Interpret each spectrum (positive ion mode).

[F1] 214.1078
* 100.039 -> 100 "C4H6NO2+"
* 86.096 -> 58 "C5H12N+"
* 168.102 -> 38 "C9H14NO2+ (loss of CH2O2)"
* 69.070 -> 38 "C5H9+"
* 101.023 -> 14 "C4H5O3+"
* 70.065 -> 14 "C4H8N+"
* 196.133 -> 9
* 55.018 -> 9 "C3H3O+"
* 214.109 -> 9 "C10H16NO4+ precursor"
* 71.068 -> 6
* 72.044 -> 6 "C3H6NO+"
* 114.066 -> 6
* 73.065 -> 5 "C4H9O+"
* 105.070 -> 5 "C8H9+"
* 97.065 -> 4 "C6H9O+"
* 73.028 -> 4 "C3H5O2+"
* 186.112 -> 4 "C9H16NO3+ (loss of CO)"
* 126.055 -> 3
* 55.054 -> 3
* 84.045 -> 3
* 98.060 -> 2
* 116.071 -> 2
* 186.091 -> 2
* 140.070 -> 2
* 112.039 -> 2
* 62.060 -> 2
* 92.097 -> 2
* 67.054 -> 2
* 72.081 -> 2
* 84.081 -> 2
Assignment: Likely 2-(3-carboxypropanoylamino)-3-methylpentanoic acid, CCC(C)C(NC(=O)CCC(=O)O)C(=O)O or a close isomer (C10H17NO5, [M+H-H2O]+). Likely class: Carboxylic acids and derivatives. (p = 0.84). RT = 235 s.
Candidates for C10H17NO5 [M+H-H2O]+, with the chance of each: 2-(3-carboxypropanoylamino)-3-methylpentanoic acid, CCC(C)C(NC(=O)CCC(=O)O)C(=O)O: 84%; N-succinyl-leucine, CC(C)CC(NC(=O)CCC(=O)O)C(=O)O: 6%; none of these: 10%

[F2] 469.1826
* 191.082 -> 100 "C10H11N2O2+"
* 84.081 -> 37 "C5H10N+"
* 307.129 -> 34 "C15H19N2O5+"
* 325.140 -> 30 "C15H21N2O6+"
* 81.034 -> 27 "C5H5O+"
* 327.133 -> 23 "C18H19N2O4+"
* 426.241 -> 17
* 287.139 -> 16 "C16H19N2O3+"
* 451.171 -> 16 "C21H27N2O9+ (loss of H2O)"
* 99.044 -> 15 "C5H7O2+"
* 239.117 -> 14 "C15H15N2O+"
* 321.199 -> 13
* 70.065 -> 12 "C4H8N+"
* 433.161 -> 12 "C21H25N2O8+ (loss of 2 H2O)"
* 148.076 -> 12 "C9H10NO+"
* 328.137 -> 12 "C15H22NO7+"
* 175.087 -> 11 "C10H11N2O+"
* 69.034 -> 11 "C4H5O+"
* 86.096 -> 10 "C5H12N+"
* 415.151 -> 10 "C21H23N2O7+ (loss of 3 H2O)"
* 109.028 -> 9 "C6H5O2+"
* 147.091 -> 9 "C9H11N2+"
* 427.247 -> 9
* 71.049 -> 9 "C4H7O+"
* 331.129 -> 8 "C17H19N2O5+"
* 240.121 -> 8
* 140.071 -> 8 "C7H10NO2+"
* 349.139 -> 8 "C17H21N2O6+"
* 267.112 -> 7
* 173.070 -> 7 "C10H9N2O+"
* 299.138 -> 7 "C17H19N2O3+"
* 85.084 -> 7
* 147.044 -> 7 "C9H7O2+"
* 72.081 -> 7 "C4H10N+"
* 177.054 -> 7 "C10H9O3+"
* 128.071 -> 7 "C6H10NO2+"
Assignment: Likely formula C21H28N2O10 ([M+H]+, ion C21H29N2O10+). (p = 0.89). RT = 246 s

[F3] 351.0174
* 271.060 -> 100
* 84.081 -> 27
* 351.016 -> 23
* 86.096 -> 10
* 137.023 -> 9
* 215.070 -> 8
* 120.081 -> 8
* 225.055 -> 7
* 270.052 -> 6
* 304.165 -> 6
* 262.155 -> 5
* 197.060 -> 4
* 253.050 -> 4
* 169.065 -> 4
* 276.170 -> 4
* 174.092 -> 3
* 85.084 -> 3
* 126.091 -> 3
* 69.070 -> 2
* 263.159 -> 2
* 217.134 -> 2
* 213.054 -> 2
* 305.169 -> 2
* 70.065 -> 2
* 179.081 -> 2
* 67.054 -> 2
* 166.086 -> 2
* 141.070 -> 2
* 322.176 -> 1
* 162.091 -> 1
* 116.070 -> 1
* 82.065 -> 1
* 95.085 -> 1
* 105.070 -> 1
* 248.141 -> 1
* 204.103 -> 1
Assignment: Losses from the precursor: SO3 to 271.060. By mass alone: 120.081 C8H10N+, 86.096 C5H12N+, 84.081 C5H10N+. No confident formula. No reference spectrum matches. RT = 252 s

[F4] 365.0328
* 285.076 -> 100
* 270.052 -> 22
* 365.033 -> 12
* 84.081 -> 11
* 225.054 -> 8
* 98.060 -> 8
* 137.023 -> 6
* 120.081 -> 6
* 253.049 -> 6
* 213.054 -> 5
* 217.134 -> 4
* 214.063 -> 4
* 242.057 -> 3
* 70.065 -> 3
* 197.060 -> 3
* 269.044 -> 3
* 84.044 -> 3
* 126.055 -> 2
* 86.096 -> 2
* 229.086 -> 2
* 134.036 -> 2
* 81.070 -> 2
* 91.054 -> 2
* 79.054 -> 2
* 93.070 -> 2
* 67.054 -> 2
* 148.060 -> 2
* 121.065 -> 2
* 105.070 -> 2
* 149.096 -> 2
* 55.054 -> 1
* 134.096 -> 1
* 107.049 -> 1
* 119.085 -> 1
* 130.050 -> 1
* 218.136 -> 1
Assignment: Losses from the precursor: SO3 to 285.076. By mass alone: 120.081 C8H10N+, 98.060 C5H8NO+, 84.081 C5H10N+. No confident formula. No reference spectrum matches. RT = 260 s

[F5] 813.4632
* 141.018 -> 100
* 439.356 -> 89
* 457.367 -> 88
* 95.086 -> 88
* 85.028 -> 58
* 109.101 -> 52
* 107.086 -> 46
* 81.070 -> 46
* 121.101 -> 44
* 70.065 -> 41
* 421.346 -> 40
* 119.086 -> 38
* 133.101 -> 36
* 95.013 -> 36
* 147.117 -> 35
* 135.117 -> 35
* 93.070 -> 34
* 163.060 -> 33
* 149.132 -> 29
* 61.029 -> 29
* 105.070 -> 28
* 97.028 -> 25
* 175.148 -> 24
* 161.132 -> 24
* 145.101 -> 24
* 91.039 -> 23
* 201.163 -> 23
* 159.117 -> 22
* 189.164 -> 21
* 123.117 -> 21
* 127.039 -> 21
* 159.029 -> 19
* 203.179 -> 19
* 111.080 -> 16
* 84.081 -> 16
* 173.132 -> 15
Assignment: By mass alone: 173.132 C13H17+, 161.132 C12H17+, 159.117 C12H15+, 149.132 C11H17+, 147.117 C11H15+, 145.101 C11H13+, 135.117 C10H15+, 133.101 C10H13+, 123.117 C9H15+, 121.101 C9H13+, 119.086 C9H11+, 109.101 C8H13+, 107.086 C8H11+, 105.070 C8H9+, 95.086 C7H11+, 95.013 C5H3O2+, 93.070 C7H9+, 91.039 C3H7O3+, 85.028 C4H5O2+, 84.081 C5H10N+, 81.070 C6H9+, 70.065 C4H8N+, 61.029 C2H5O2+. No confident formula. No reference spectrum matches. RT = 265 s

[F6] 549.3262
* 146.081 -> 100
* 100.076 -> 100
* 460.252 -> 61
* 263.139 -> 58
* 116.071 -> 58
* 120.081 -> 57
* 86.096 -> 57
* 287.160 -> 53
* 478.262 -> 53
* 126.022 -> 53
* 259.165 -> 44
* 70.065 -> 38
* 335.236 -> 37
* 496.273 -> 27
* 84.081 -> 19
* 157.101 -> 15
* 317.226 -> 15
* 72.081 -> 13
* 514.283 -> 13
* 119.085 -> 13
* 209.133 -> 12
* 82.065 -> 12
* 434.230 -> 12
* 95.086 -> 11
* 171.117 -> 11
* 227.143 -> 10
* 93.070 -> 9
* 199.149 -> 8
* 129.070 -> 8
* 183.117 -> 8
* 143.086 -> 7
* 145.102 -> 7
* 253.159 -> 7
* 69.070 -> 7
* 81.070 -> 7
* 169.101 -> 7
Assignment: By mass alone: 171.117 C13H15+, 169.101 C13H13+, 157.101 C12H13+, 146.081 C6H12NO3+, 145.102 C11H13+, 143.086 C11H11+, 129.070 C10H9+, 120.081 C8H10N+, 119.085 C9H11+, 116.071 C5H10NO2+, 95.086 C7H11+, 93.070 C7H9+, 86.096 C5H12N+, 84.081 C5H10N+, 82.065 C5H8N+, 81.070 C6H9+, 72.081 C4H10N+, 70.065 C4H8N+, 69.070 C5H9+. No confident formula. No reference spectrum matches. RT = 274 s

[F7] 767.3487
* 343.165 -> 100 "C19H23N2O4+"
* 591.316 -> 29
* 136.076 -> 24 "C8H10NO+"
* 164.071 -> 22 "C9H10NO2+"
* 767.347 -> 14 "C39H51N4O12+ precursor"
* 344.170 -> 12
* 211.124 -> 11 "C14H15N2+"
* 519.201 -> 10 "C30H31O8+"
* 70.065 -> 9 "C4H8N+"
* 86.096 -> 7 "C5H12N+"
* 283.144 -> 6 "C17H19N2O2+"
* 180.102 -> 6 "C10H14NO2+"
* 225.139 -> 5 "C15H17N2+"
* 213.124 -> 5 "C10H17N2O3+"
* 84.081 -> 5 "C5H10N+"
* 72.081 -> 5 "C4H10N+"
* 120.081 -> 4
* 466.232 -> 3
* 201.123 -> 3
* 116.070 -> 2
* 212.131 -> 2
* 269.129 -> 2
* 110.072 -> 2
* 270.136 -> 2
* 497.296 -> 2
* 224.132 -> 2
* 285.161 -> 2
* 211.142 -> 2
* 401.313 -> 2
* 345.170 -> 2
* 84.044 -> 2
* 104.107 -> 2
* 77.976 -> 2
* 53.074 -> 1
Assignment: Tentative composition C39H51N4O12+. (p = 0.51). RT = 278 s

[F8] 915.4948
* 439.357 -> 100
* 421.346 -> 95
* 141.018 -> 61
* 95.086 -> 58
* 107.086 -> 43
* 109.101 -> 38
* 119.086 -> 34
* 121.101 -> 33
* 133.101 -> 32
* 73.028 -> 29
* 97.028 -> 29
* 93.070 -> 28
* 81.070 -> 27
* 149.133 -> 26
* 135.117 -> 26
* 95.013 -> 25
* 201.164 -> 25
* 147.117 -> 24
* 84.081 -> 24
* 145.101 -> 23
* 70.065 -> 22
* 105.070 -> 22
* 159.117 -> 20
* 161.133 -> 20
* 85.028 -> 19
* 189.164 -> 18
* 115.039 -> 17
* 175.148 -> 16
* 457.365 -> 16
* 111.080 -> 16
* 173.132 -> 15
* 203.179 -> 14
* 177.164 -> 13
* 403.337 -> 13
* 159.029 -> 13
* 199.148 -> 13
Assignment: By mass alone: 173.132 C13H17+, 161.133 C12H17+, 159.117 C12H15+, 149.133 C11H17+, 147.117 C11H15+, 145.101 C11H13+, 135.117 C10H15+, 133.101 C10H13+, 121.101 C9H13+, 119.086 C9H11+, 115.039 C5H7O3+, 109.101 C8H13+, 107.086 C8H11+, 105.070 C8H9+, 95.086 C7H11+, 95.013 C5H3O2+, 93.070 C7H9+, 85.028 C4H5O2+, 84.081 C5H10N+, 81.070 C6H9+, 73.028 C3H5O2+, 70.065 C4H8N+. No confident formula. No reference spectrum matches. RT = 282 s

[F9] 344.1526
* 135.080 -> 100 "C9H11O+"
* 177.127 -> 84 "C12H17O+"
* 344.152 -> 48 "C16H26NO5S+ precursor"
* 191.143 -> 21 "C13H19O+"
* 57.070 -> 16 "C4H9+"
* 219.138 -> 15 "C14H19O2+"
* 107.086 -> 13 "C8H11+"
* 308.258 -> 12
* 193.159 -> 10 "C13H21O+"
* 82.065 -> 9 "C5H8N+"
* 79.054 -> 9 "C6H7+"
* 91.054 -> 9 "C7H7+"
* 67.054 -> 8 "C5H7+"
* 81.070 -> 8 "C6H9+"
* 95.086 -> 8 "C7H11+"
* 93.070 -> 8 "C7H9+"
* 84.081 -> 8 "C5H10N+"
* 69.070 -> 7 "C5H9+"
* 126.022 -> 7 "C2H8NO3S+"
* 123.080 -> 7 "C8H11O+"
* 163.075 -> 6 "C10H11O2+"
* 105.070 -> 6 "C8H9+"
* 109.101 -> 6 "C8H13+"
* 55.055 -> 6 "C4H7+"
* 137.096 -> 6 "C9H13O+"
* 119.086 -> 5 "C9H11+"
* 159.117 -> 5 "C12H15+"
* 86.096 -> 5 "C5H12N+"
* 55.018 -> 5 "C3H3O+"
* 136.112 -> 5 "C9H14N+"
* 198.092 -> 4 "C13H12NO+"
* 121.101 -> 4 "C9H13+"
* 95.049 -> 4 "C6H7O+"
* 145.101 -> 4
* 149.096 -> 3
* 133.101 -> 3
Assignment: Tentative composition C16H26NO5S+. A better scan would help confirm this. (p = 0.69). RT = 308 s

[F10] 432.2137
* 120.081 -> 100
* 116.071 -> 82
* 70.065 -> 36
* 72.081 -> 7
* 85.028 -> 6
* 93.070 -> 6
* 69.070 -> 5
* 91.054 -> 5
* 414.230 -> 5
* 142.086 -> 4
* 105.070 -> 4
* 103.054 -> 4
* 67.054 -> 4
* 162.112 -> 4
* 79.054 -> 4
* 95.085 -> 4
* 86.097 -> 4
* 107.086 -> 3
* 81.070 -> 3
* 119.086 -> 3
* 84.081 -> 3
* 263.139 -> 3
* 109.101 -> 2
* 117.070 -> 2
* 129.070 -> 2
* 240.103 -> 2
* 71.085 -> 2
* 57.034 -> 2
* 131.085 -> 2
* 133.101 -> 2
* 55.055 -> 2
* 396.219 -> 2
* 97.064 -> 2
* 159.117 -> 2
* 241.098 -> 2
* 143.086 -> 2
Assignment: By mass alone: 120.081 C8H10N+, 116.071 C5H10NO2+, 93.070 C7H9+, 85.028 C4H5O2+, 72.081 C4H10N+, 70.065 C4H8N+, 69.070 C5H9+. Ranked ion formulas (unconfirmed): C22H30N3O6+ 0.30. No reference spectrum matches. RT = 312 s

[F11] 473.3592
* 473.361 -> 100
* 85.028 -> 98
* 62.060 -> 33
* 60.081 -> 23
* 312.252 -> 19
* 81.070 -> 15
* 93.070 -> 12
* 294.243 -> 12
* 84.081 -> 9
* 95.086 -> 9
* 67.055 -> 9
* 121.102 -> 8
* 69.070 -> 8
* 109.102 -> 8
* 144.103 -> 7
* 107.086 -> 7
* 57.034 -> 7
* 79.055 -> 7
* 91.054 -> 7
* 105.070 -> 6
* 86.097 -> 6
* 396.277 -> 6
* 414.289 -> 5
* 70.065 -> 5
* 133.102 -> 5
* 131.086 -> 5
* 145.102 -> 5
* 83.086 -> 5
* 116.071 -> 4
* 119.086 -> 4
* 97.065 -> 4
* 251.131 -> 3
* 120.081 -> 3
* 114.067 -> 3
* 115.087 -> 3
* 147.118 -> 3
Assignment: Ranked ion formulas (unconfirmed): C25H49N2O6+ 0.59. Assuming C25H49N2O6+: peaks explained: 396.277 C22H38NO5+, 312.252 C18H34NO3+, 294.243 C18H32NO2+, 145.102 C11H13+, 144.103 C7H14NO2+, 133.102 C10H13+, 131.086 C10H11+, 121.102 C9H13+, 116.071 C5H10NO2+, 109.102 C8H13+, 107.086 C8H11+, 105.070 C8H9+, 95.086 C7H11+, 93.070 C7H9+, 91.054 C7H7+, 86.097 C5H12N+, 85.028 C4H5O2+, 84.081 C5H10N+, 83.086 C6H11+, 81.070 C6H9+, 79.055 C6H7+, 70.065 C4H8N+, 69.070 C5H9+, 67.055 C5H7+, 62.060 C2H8NO+, 60.081 C3H10N+, 57.034 C3H5O+. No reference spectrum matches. RT = 314 s

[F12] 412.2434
* 86.096 -> 100 "C5H12N+"
* 116.071 -> 93 "C5H10NO2+"
* 70.065 -> 37 "C4H8N+"
* 69.070 -> 8 "C5H9+"
* 81.070 -> 7 "C6H9+"
* 156.102 -> 5 "C8H14NO2+"
* 91.054 -> 4 "C7H7+"
* 67.054 -> 4 "C5H7+"
* 93.070 -> 4
* 95.086 -> 3
* 131.085 -> 3
* 145.101 -> 3
* 105.070 -> 3
* 177.054 -> 3
* 84.081 -> 3
* 269.187 -> 3
* 119.086 -> 3
* 79.054 -> 3
* 133.101 -> 3
* 55.054 -> 2
* 85.028 -> 2
* 83.086 -> 2
* 169.100 -> 2
* 96.044 -> 2
* 277.215 -> 2
* 107.049 -> 2
* 109.101 -> 2
* 129.069 -> 2
* 149.095 -> 2
* 95.049 -> 2
* 85.065 -> 1
* 359.185 -> 1
* 138.092 -> 1
* 394.232 -> 1
* 157.101 -> 1
* 213.259 -> 1
Assignment: Tentative composition C20H34N3O6+. (p = 0.59). RT = 321 s

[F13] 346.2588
* 81.070 -> 100 "C6H9+"
* 275.201 -> 91 "C18H27O2+ (loss of H9NO3)"
* 67.054 -> 85 "C5H7+"
* 235.169 -> 75 "C15H23O2+"
* 93.070 -> 65 "C7H9+"
* 79.054 -> 61 "C6H7+"
* 95.085 -> 57 "C7H11+"
* 107.085 -> 55 "C8H11+"
* 91.054 -> 52 "C7H7+"
* 109.101 -> 49 "C8H13+"
* 105.070 -> 42 "C8H9+"
* 173.117 -> 42 "C9H17O3+"
* 121.101 -> 40 "C9H13+"
* 55.055 -> 39 "C4H7+"
* 133.101 -> 34 "C10H13+"
* 69.070 -> 33 "C5H9+"
* 119.086 -> 33 "C9H11+"
* 195.138 -> 28
* 147.117 -> 26 "C11H15+"
* 131.085 -> 23 "C10H11+"
* 117.070 -> 23 "C9H9+"
* 83.085 -> 22 "C6H11+"
* 293.211 -> 22 "C18H29O3+ (loss of 2 H2O + NH3)"
* 213.149 -> 19 "C12H21O3+"
* 135.117 -> 19 "C10H15+"
* 149.096 -> 17 "C10H13O+"
* 97.065 -> 17 "C6H9O+"
* 159.117 -> 17 "C12H15+"
* 111.080 -> 14 "C7H11O+"
* 57.034 -> 14 "C3H5O+"
* 257.190 -> 14 "C18H25O+ (loss of H11NO4)"
* 155.106 -> 13 "C9H15O2+"
* 173.132 -> 13 "C13H17+"
* 189.112 -> 12 "C9H17O4+"
* 145.102 -> 12 "C11H13+"
* 135.080 -> 12 "C9H11O+"
Assignment: Tentatively the lipid FA 18:2;O3 (C18H32O5, [M+NH4]+). (p = 0.52). RT = 322 s

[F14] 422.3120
* 81.070 -> 100 "C6H9+"
* 67.054 -> 78 "C5H7+"
* 277.217 -> 70 "C18H29O2+"
* 93.070 -> 59 "C7H9+"
* 189.112 -> 48 "C9H17O4+"
* 55.054 -> 46 "C4H7+"
* 195.138 -> 43 "C12H19O2+"
* 95.086 -> 39 "C7H11+"
* 79.054 -> 38 "C6H7+"
* 91.054 -> 37 "C7H7+"
* 107.086 -> 36 "C8H11+"
* 71.085 -> 35 "C5H11+"
* 83.086 -> 34 "C6H11+"
* 105.070 -> 30 "C8H9+"
* 125.096 -> 29 "C8H13O+"
* 97.101 -> 28 "C7H13+"
* 69.070 -> 23 "C5H9+"
* 109.101 -> 23 "C8H13+"
* 295.227 -> 23 "C18H31O3+"
* 99.081 -> 21 "C6H11O+"
* 173.117 -> 20 "C9H17O3+"
* 119.086 -> 20 "C9H11+"
* 177.127 -> 20 "C12H17O+"
* 161.132 -> 19 "C12H17+"
* 135.117 -> 19 "C10H15+"
* 131.086 -> 19 "C10H11+"
* 121.101 -> 19 "C9H13+"
* 151.112 -> 19 "C10H15O+"
* 179.143 -> 18 "C12H19O+"
* 159.117 -> 18 "C12H15+"
* 57.034 -> 17 "C3H5O+"
* 269.175 -> 16
* 103.039 -> 16 "C4H7O3+"
* 123.117 -> 15 "C9H15+"
* 84.081 -> 15
* 97.065 -> 14 "C6H9O+"
Assignment: Probably MG 18:1;O3, C21H40O7, as [M+NH4]+. (p = 0.82). RT = 323 s

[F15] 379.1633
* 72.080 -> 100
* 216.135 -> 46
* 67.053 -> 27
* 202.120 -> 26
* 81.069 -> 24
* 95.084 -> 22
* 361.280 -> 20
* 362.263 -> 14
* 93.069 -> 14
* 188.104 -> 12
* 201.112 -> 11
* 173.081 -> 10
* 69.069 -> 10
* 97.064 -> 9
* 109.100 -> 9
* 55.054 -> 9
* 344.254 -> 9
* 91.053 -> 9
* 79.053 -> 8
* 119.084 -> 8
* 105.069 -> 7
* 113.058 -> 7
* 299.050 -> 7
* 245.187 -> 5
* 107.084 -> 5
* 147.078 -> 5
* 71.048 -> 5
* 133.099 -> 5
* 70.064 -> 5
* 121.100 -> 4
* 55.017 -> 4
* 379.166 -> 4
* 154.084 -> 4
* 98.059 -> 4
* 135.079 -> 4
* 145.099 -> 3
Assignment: By mass alone: 69.069 C5H9+, 67.053 C5H7+, 55.054 C4H7+. No confident formula. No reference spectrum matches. RT = 325 s

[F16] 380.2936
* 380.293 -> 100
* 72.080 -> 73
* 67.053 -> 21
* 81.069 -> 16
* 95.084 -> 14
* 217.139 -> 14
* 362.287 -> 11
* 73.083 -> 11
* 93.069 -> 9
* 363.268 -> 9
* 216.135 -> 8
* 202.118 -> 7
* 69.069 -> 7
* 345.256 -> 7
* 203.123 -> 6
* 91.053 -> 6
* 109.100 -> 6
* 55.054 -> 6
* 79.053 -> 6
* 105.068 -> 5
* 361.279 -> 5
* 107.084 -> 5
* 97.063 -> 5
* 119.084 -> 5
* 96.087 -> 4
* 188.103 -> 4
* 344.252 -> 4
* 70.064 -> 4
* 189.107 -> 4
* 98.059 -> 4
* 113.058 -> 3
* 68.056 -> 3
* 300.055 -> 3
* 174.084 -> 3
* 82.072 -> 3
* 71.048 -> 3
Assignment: Losses from the precursor: NH3 to 363.268. By mass alone: 69.069 C5H9+, 67.053 C5H7+, 55.054 C4H7+. No confident formula. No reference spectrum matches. RT = 326 s

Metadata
Sample origin: Mus musculus
MS platform: Q Exactive
Sample: strain: C57BL/6J; material: feces; method: Q Exactive
Dataset: Hyperglycemic Gut Antibiotic Resilience
